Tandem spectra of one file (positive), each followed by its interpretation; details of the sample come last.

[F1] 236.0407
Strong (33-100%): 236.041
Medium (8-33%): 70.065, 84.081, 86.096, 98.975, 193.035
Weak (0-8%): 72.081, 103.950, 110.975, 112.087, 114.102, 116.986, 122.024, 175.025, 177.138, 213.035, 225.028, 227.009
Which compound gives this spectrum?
Best ion formula, uncertain: C6H12KN3NaO3+. Another ion of the same compound would help confirm this. Retention 0.3 min.
Peak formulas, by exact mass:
70.065 C4H8N+
72.081 C4H10N+
84.081 C5H10N+
86.096 C5H12N+
112.087 C5H10N3+
116.986 C4H2KN2+
122.024 C6H4NO2+
175.025 C5H9KN2NaO+ loss of CH3NO2
193.035 C5H11KN2NaO2+ loss of HNCO
236.041 C6H12KN3NaO3+ precursor

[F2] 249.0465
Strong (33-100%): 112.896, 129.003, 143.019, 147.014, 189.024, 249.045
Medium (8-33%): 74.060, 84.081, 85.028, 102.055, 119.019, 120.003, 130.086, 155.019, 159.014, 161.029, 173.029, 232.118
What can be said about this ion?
Losses from the precursor: C2H4O2 to 189.024, C5H7NO3 to 120.003. By mass alone: 102.055 C4H8NO2+, 85.028 C4H5O2+, 74.060 C3H8NO+. Retention 0.3 min.

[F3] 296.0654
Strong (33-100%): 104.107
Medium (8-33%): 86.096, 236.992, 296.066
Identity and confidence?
[M+K]+ of C8H20NO6P, probably Glycero-3-phosphocholine, C[N+](C)(C)CCOP(=O)([O-])OCC(O)CO. Retention 0.3 min.
Peak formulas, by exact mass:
86.096 C5H12N+
104.107 C5H14NO+ choline
236.992 C5H11KO6P+ (piece *CCOP(=O)([O-])OCC(O)CO)
296.066 C8H20KNO6P+ precursor
Possible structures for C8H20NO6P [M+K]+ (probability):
Glycero-3-phosphocholine, C[N+](C)(C)CCOP(=O)([O-])OCC(O)CO (0.87)
something else (0.13)

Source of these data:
Sample origin: Rattus norvegicus
Instrument: Q Exactive
Preparation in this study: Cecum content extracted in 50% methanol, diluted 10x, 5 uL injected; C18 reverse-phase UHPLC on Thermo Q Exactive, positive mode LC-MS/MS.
Sample: material: cecum; method: C18 reverse phase, positive mode, Q Exactive; setting: site NY; extract: 50% MeOH
Project: CMI - SEED - Cecum Metabolomics
